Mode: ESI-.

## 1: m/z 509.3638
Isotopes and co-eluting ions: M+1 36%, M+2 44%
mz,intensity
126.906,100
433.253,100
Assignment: Best ion formula, uncertain: C27H54ClO6-. This ion alone may not settle the call. Eluted at 10.6 min.

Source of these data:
Organism: Asparagopsis taxiformis
Instrument: Bruker timsTOF
Material: gametophyte thalli
Sampling year: 2021
Time: Winter
Sample metadata: month: 12
Title: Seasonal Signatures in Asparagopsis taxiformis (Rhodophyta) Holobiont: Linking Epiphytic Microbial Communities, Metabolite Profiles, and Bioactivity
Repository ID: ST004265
